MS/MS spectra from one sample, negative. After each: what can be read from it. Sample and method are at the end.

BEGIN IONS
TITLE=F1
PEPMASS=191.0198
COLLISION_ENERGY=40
111.009 100 C5H3O3- (loss of CH4O4)
102.949 67
85.030 55 C4H5O2- (loss of C2H2O5)
87.009 54 C3H3O3- (loss of C3H4O4)
146.939 41
191.020 32 precursor
58.959 22
126.905 15
44.998 15 CHO2- (loss of C5H6O5)
59.014 12 C2H3O2- (loss of C4H4O5)
END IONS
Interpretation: [M-H]- of C6H8O7; probably Citric acid, O=C(O)CC(O)(CC(=O)O)C(=O)O or a near isomer. Class: Carboxylic acids and derivatives. The spectrum may be mixed. tR 3 s.
Chance of each structure for C6H8O7 [M-H]-: Citric acid, O=C(O)CC(O)(CC(=O)O)C(=O)O 0.47; none of these 0.53

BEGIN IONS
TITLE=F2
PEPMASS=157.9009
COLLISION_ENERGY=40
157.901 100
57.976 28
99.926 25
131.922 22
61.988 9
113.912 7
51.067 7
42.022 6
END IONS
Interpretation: Likely inorganic or metal-containing ion. tR 7 s.

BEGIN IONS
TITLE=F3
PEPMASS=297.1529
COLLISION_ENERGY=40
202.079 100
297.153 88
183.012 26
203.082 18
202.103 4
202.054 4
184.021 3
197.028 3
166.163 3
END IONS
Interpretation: C16H25O3S-; most likely C16H26O3S as [M-H]-. No structure assigned. Much of the strong signal is not assigned to this ion. tR 7 s.

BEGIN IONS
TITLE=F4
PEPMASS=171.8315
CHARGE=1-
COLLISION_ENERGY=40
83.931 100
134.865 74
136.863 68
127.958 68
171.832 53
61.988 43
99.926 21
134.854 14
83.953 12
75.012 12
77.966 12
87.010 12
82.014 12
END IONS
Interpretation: Likely inorganic or metal-containing ion. The spectrum may be mixed. tR 9 s.

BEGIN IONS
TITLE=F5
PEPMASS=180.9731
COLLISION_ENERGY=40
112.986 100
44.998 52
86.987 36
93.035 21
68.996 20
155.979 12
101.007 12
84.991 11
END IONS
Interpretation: Likely inorganic or metal-containing ion. tR 9 s.

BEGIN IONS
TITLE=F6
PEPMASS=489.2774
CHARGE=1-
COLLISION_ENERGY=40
283.110 100 C14H20O4P-
489.277 12 precursor
177.092 9 C11H13O2-
202.079 7
267.079 4
268.087 3
END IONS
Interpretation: C28H42O5P-; most likely C28H43O5P as [M-H]-. No structure assigned. tR 10 s.

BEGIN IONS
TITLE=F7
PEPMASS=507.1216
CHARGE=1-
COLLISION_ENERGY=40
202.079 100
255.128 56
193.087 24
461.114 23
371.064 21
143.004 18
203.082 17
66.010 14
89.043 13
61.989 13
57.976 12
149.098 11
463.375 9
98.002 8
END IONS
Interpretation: Small ions: 149.098 C10H13O-. tR 10 s.

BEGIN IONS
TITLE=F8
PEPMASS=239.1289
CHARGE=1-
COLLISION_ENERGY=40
151.113 100 C10H15O- (loss of C3H4O3)
83.014 86 C4H3O2- (loss of C9H16O2)
195.139 53 C12H19O2- (loss of CO2)
167.108 47 C10H15O2- (loss of C3H4O2)
202.079 31
211.098 17 C11H15O4- (loss of C2H4)
138.032 15 C7H6O3-•
195.105 13
154.064 13 C8H10O3-•
239.130 12 precursor
167.144 7 C11H19O- (loss of C2O3)
227.057 7
203.082 6
149.096 5 C10H13O- (loss of C3H6O3)
END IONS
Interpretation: C13H19O4-; most likely C13H20O4 as [M-H]-. No structure assigned. The spectrum may be mixed. tR 10 s.

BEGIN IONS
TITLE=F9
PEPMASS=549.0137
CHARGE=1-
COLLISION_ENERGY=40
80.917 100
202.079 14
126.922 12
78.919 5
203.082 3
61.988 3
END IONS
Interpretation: Likely inorganic or metal-containing ion. tR 11 s.

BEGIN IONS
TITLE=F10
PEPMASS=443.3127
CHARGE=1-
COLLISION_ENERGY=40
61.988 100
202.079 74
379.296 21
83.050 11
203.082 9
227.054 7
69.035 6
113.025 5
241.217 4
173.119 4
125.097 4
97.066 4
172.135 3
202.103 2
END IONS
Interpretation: Neutral losses: CH2O2 + H2O to 379.296. Small ions: 113.025 C5H5O3-, 83.050 C5H7O-, 69.035 C4H5O-. tR 11 s.

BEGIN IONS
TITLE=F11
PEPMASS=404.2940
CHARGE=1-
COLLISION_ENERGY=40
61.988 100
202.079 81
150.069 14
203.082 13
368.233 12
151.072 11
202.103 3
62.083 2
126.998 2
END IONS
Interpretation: Formula candidates: C22H43ClNO3- 0.20. tR 11 s.

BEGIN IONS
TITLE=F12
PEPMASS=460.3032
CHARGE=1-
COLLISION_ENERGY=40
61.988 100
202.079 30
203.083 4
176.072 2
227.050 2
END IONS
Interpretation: Formula candidates: C22H42N3O7- 0.35. tR 11 s.

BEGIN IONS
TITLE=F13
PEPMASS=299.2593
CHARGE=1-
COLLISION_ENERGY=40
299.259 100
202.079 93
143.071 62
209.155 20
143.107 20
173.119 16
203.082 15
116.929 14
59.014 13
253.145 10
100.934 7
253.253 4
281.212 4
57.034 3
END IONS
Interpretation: Best ion formula, uncertain: C18H35O3-. The spectrum may be mixed. tR 11 s.

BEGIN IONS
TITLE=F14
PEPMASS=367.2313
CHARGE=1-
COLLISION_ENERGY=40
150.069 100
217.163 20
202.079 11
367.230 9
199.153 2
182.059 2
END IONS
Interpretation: Formula candidates: C21H35O3S- 0.55. The first would be C21H36O3S as [M-H]-. tR 12 s.

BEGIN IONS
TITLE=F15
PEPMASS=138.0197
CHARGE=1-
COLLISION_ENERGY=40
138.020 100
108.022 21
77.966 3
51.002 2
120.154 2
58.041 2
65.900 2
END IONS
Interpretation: C6H4NO3-; most likely C6H5NO3 as [M-H]-. No structure assigned. tR 12 s.

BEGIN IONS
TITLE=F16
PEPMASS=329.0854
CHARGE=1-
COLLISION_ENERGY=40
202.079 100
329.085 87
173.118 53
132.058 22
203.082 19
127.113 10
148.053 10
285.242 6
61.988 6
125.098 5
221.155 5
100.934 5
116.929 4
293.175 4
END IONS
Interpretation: Formula candidates: C18H17O4S- 0.68. The first would be C18H18O4S as [M-H]-. Small ions: 173.118 C9H17O3-, 127.113 C8H15O-, 125.098 C8H13O-. tR 12 s.

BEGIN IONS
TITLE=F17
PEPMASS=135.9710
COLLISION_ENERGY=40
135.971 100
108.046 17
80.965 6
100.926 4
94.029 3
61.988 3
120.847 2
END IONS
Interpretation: Not annotated. The spectrum may be mixed. tR 12 s.

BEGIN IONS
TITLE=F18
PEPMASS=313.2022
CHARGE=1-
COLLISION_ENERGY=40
157.087 100 C8H13O3- (loss of C9H16O2)
173.118 74 C9H17O3- (loss of C8H12O2)
202.079 29
59.014 15 C2H3O2-
251.238 15
295.228 14
127.113 11 C8H15O- (loss of C9H14O4)
57.035 11 C3H5O-
313.201 8 precursor
203.083 5
116.929 4
113.097 4
100.934 3
157.051 3
END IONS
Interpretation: Best ion formula, uncertain: C17H29O5-. tR 12 s.

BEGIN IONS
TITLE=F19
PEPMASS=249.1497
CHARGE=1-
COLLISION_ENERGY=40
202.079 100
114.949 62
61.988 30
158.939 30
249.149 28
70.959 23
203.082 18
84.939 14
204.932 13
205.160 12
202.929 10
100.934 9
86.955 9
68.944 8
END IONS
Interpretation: Best ion formula, uncertain: C15H21O3-. Another ion of the same compound would help confirm this. Much of the strong signal is not assigned to this ion. The spectrum may be mixed. tR 12 s.

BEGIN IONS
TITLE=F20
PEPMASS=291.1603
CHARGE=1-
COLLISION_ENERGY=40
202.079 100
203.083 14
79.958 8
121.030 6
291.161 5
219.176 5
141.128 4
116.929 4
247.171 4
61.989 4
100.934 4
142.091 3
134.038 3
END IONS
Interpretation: C17H23O4-; most likely C17H24O4 as [M-H]-. No structure assigned. tR 13 s.

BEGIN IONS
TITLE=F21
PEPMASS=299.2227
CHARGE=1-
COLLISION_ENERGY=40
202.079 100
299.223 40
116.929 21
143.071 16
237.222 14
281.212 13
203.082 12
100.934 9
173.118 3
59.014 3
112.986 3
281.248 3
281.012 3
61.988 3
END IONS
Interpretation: Best ion formula, uncertain: C17H31O4-. Much of the strong signal is not assigned to this ion. The spectrum may be mixed. tR 13 s.

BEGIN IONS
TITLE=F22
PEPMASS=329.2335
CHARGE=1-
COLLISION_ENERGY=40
173.118 100 C9H17O3- (loss of C9H16O2)
202.079 50
329.234 30 precursor
187.098 18 C9H15O4- (loss of C9H18O)
127.113 12 C8H15O-
203.082 8
125.097 7 C8H13O-
143.108 7 C8H15O2- (loss of C10H18O3)
227.047 6
100.934 5
247.138 3
116.929 3
61.988 3
311.222 2
END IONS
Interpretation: Best ion formula, uncertain: C18H33O5-. tR 13 s.

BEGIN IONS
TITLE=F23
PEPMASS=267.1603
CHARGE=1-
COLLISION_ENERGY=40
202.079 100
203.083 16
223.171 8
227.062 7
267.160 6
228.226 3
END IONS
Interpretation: Best ion formula, uncertain: C15H23O4-. Much of the strong signal is not assigned to this ion. The spectrum may be mixed. tR 13 s.

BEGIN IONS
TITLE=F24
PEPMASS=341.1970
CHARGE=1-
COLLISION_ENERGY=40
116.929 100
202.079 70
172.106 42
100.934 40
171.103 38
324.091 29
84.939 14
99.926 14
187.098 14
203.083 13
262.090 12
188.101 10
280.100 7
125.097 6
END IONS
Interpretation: The ion is C18H29O6-. This scan alone may not settle the call. Much of the strong signal is not assigned to this ion. tR 14 s.

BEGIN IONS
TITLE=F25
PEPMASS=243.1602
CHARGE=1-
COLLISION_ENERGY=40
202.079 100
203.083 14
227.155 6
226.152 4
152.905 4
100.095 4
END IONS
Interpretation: Best ion formula, uncertain: C13H23O4-. Much of the strong signal is not assigned to this ion. The spectrum may be mixed. tR 14 s.

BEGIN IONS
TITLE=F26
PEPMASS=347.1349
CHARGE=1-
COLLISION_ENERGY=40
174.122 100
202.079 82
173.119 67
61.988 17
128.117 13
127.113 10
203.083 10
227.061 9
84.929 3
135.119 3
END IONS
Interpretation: Best ion formula, uncertain: C15H23O9-. This scan alone may not settle the call. Much of the strong signal is not assigned to this ion. tR 14 s.

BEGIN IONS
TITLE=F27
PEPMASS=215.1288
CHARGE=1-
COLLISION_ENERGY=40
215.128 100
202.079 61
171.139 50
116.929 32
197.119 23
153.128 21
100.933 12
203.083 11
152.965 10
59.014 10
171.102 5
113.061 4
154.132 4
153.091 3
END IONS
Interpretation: C11H19O4-; most likely C11H20O4 as [M-H]-. No structure assigned. tR 15 s.

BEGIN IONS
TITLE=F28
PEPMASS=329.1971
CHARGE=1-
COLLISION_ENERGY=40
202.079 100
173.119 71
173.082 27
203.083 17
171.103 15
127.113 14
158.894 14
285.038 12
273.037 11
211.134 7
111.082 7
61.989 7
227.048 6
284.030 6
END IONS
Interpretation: Best ion formula, uncertain: C17H29O6-. tR 15 s.

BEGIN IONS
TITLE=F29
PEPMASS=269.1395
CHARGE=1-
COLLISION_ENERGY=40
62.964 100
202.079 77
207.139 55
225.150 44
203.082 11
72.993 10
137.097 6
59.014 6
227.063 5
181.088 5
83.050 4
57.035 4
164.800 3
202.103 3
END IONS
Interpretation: Neutral losses: CO2 to 225.150. Small ions: 72.993 C2HO3-, 59.014 C2H3O2-. tR 15 s.

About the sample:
Acquired on: Thermo Orbitrap Exploris 240
Run type: pooled QC
This injection: chromatography: HILIC; Acquity BEH (50 mm length × 2.1 mm i.d. 1.7 µm particle size); treatment factor: No Treatment; material: Plant
Project: Untargeted analysis of Gastrolobium bilobum
Accession: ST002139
